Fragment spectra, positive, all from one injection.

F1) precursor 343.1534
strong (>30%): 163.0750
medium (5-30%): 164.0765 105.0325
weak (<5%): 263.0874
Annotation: Tentatively Di(propylene glycol) dibenzoate, CC(COCC(C)OC(=O)c1ccccc1)OC(=O)c1ccccc1 (C20H22O5, [M+H]+). tR 117 s.
Chance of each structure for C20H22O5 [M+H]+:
Di(propylene glycol) dibenzoate, CC(COCC(C)OC(=O)c1ccccc1)OC(=O)c1ccccc1 (61%)
2-(2-benzoyloxypropoxy)propyl benzoate, CC(COC(=O)c1ccccc1)OCC(C)OC(=O)c1ccccc1 (11%)
3-(3-benzoyloxypropoxy)propyl benzoate, O=C(OCCCOCCCOC(=O)c1ccccc1)c1ccccc1 (10%)
2-(1-benzoyloxypropan-2-yloxy)propyl benzoate, CC(COC(=O)c1ccccc1)OC(C)COC(=O)c1ccccc1 (9%)
none of these (9%)
Fragment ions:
105.0325 C7H5O+
163.0750 C10H11O2+

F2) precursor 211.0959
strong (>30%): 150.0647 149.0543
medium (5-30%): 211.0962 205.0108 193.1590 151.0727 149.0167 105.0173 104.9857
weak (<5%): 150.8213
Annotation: The ion is C11H15O4+. This scan alone may not settle the call. Much of the strong signal is not assigned to this ion. tR 118 s.

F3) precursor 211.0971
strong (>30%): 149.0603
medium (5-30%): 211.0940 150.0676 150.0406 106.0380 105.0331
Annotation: [M+H]+ of C11H14O4, probably 2-(2-Hydroxyethoxy)ethyl benzoate, O=C(OCCOCCO)c1ccccc1. tR 119 s.
Chance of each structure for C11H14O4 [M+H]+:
2-(2-Hydroxyethoxy)ethyl benzoate, O=C(OCCOCCO)c1ccccc1 (75%)
none of these (25%)
Fragment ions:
105.0331 C7H5O+ benzoyl
149.0603 C9H9O2+ (piece *CCOC(=O)c1ccccc1)

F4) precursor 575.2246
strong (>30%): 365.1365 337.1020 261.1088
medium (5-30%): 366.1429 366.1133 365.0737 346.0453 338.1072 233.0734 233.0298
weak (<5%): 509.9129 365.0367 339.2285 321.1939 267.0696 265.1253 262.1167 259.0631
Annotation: Likely formula C31H36O9 ([M+Na]+, ion C31H36NaO9+). tR 121 s.
Fragment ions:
233.0298 C8H9O8+
261.1088 C13H18NaO4+
265.1253 C18H17O2+
337.1020 C18H18NaO5+

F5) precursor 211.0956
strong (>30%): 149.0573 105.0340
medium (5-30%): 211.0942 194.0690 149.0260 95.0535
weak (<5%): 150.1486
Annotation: The ion is C11H15O4+. This scan alone may not settle the call. Much of the strong signal is not assigned to this ion. tR 121 s.

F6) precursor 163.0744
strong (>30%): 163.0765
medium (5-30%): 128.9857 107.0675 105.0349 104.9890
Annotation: The ion is C10H11O2+. This scan alone may not settle the call. tR 121 s.

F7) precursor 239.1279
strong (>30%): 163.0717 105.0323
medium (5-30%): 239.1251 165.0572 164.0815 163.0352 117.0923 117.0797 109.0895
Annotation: The ion is C13H19O4+. This scan alone may not settle the call. Much of the strong signal is not assigned to this ion. tR 121 s.

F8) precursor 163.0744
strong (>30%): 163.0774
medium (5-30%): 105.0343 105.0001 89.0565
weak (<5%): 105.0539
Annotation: The ion is C10H11O2+. This scan alone may not settle the call. tR 122 s.
Chance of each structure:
Benzoylacetone, CC(=O)CC(=O)c1ccccc1 as [M+H]+ (27%)
Allyl benzoate, C=CCOC(=O)c1ccccc1 as [M+H]+ (18%)
3-hydroxypropyl benzoate, O=C(OCCCO)c1ccccc1 as [M+H-H2O]+ (5%)
none of these (50%)
Fragment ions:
105.0343 C7H5O+ (C3H6O lost)

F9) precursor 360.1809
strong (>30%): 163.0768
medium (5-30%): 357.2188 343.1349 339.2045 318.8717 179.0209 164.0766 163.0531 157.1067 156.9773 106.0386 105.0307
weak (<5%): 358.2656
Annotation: Tentatively Di(propylene glycol) dibenzoate, CC(COCC(C)OC(=O)c1ccccc1)OC(=O)c1ccccc1 (C20H22O5, [M+NH4]+). This scan alone may not settle the call. tR 128 s.
Chance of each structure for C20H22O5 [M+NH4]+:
Di(propylene glycol) dibenzoate, CC(COCC(C)OC(=O)c1ccccc1)OC(=O)c1ccccc1 (56%)
3-(3-benzoyloxypropoxy)propyl benzoate, O=C(OCCCOCCCOC(=O)c1ccccc1)c1ccccc1 (9%)
2-(2-benzoyloxypropoxy)propyl benzoate, CC(COC(=O)c1ccccc1)OCC(C)OC(=O)c1ccccc1 (9%)
none of these (26%)
Fragment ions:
163.0531 C13H7+
163.0768 C10H11O2+

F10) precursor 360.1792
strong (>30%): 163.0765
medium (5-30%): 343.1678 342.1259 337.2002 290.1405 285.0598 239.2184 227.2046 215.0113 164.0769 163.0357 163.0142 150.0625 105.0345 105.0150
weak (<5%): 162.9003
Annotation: Likely Di(propylene glycol) dibenzoate, CC(COCC(C)OC(=O)c1ccccc1)OC(=O)c1ccccc1 or a close isomer (C20H22O5, [M+NH4]+). This scan alone may not settle the call. tR 130 s.
Chance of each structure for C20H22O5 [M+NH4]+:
Di(propylene glycol) dibenzoate, CC(COCC(C)OC(=O)c1ccccc1)OC(=O)c1ccccc1 (46%)
2-(2-benzoyloxypropoxy)propyl benzoate, CC(COC(=O)c1ccccc1)OCC(C)OC(=O)c1ccccc1 (19%)
2-(1-benzoyloxypropan-2-yloxy)propyl benzoate, CC(COC(=O)c1ccccc1)OC(C)COC(=O)c1ccccc1 (9%)
3-(3-benzoyloxypropoxy)propyl benzoate, O=C(OCCCOCCCOC(=O)c1ccccc1)c1ccccc1 (8%)
none of these (18%)
Fragment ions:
105.0345 C7H5O+
163.0765 C10H11O2+
290.1405 C16H20NO4+ (C4H6O lost)

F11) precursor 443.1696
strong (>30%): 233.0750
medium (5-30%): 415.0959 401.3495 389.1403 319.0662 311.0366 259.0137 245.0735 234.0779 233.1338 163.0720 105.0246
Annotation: The ion is C22H28NaO8+. This scan alone may not settle the call. Much of the strong signal is not assigned to this ion. tR 131 s.

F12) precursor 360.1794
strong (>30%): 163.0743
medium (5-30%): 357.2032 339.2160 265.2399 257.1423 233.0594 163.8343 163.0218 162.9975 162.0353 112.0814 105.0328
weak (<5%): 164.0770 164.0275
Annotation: Tentatively Di(propylene glycol) dibenzoate, CC(COCC(C)OC(=O)c1ccccc1)OC(=O)c1ccccc1 (C20H22O5, [M+NH4]+). This scan alone may not settle the call. tR 133 s.
Chance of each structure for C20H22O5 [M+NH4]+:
Di(propylene glycol) dibenzoate, CC(COCC(C)OC(=O)c1ccccc1)OC(=O)c1ccccc1 (56%)
3-(3-benzoyloxypropoxy)propyl benzoate, O=C(OCCCOCCCOC(=O)c1ccccc1)c1ccccc1 (9%)
2-(2-benzoyloxypropoxy)propyl benzoate, CC(COC(=O)c1ccccc1)OCC(C)OC(=O)c1ccccc1 (9%)
none of these (26%)
Fragment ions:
105.0328 C7H5O+
163.0743 C10H11O2+

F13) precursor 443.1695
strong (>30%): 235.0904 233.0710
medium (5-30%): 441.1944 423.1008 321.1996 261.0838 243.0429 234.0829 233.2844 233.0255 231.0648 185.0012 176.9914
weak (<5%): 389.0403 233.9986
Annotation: The ion is C22H28NaO8+. This scan alone may not settle the call. Much of the strong signal is not assigned to this ion. tR 134 s.

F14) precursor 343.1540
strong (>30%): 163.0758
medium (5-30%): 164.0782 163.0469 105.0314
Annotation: [M+H]+ of C20H22O5, probably Di(propylene glycol) dibenzoate, CC(COCC(C)OC(=O)c1ccccc1)OC(=O)c1ccccc1. This scan alone may not settle the call. tR 150 s.
Chance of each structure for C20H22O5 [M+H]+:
Di(propylene glycol) dibenzoate, CC(COCC(C)OC(=O)c1ccccc1)OC(=O)c1ccccc1 (78%)
3-(3-benzoyloxypropoxy)propyl benzoate, O=C(OCCCOCCCOC(=O)c1ccccc1)c1ccccc1 (4%)
2-(2-benzoyloxypropoxy)propyl benzoate, CC(COC(=O)c1ccccc1)OCC(C)OC(=O)c1ccccc1 (3%)
none of these (15%)
Fragment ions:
163.0758 C10H11O2+ (piece *CC(C)OC(=O)c1ccccc1)

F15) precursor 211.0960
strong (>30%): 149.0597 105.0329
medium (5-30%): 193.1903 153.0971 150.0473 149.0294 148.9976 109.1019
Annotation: [M+H]+ of C11H14O4, probably 2-(2-Hydroxyethoxy)ethyl benzoate, O=C(OCCOCCO)c1ccccc1. Class: Benzene and substituted derivatives. tR 151 s.
Chance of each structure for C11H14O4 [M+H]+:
2-(2-Hydroxyethoxy)ethyl benzoate, O=C(OCCOCCO)c1ccccc1 (80%)
none of these (20%)
Fragment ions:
105.0329 C7H5O+ benzoyl
109.1019 C8H13+
149.0597 C9H9O2+ (piece *CCOC(=O)c1ccccc1)

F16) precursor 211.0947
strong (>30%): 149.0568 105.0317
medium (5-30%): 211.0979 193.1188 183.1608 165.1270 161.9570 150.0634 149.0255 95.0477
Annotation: The ion is C11H15O4+. This scan alone may not settle the call. Much of the strong signal is not assigned to this ion. tR 152 s.

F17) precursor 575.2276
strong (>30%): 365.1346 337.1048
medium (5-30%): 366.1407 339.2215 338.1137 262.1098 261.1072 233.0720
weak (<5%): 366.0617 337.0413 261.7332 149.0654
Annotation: Likely formula C31H36O9 ([M+Na]+, ion C31H36NaO9+). tR 155 s.
Fragment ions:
261.1072 C13H18NaO4+

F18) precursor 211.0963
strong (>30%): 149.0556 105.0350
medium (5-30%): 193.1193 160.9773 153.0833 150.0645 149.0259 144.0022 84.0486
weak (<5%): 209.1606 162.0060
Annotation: The ion is C11H15O4+. This scan alone may not settle the call. Much of the strong signal is not assigned to this ion. tR 155 s.

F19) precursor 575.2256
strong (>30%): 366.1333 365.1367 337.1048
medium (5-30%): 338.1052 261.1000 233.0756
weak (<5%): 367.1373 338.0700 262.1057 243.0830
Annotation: Likely formula C31H36O9 ([M+Na]+, ion C31H36NaO9+). tR 156 s.
Fragment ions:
261.1000 C11H17O7+

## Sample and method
MS platform: maXis
Study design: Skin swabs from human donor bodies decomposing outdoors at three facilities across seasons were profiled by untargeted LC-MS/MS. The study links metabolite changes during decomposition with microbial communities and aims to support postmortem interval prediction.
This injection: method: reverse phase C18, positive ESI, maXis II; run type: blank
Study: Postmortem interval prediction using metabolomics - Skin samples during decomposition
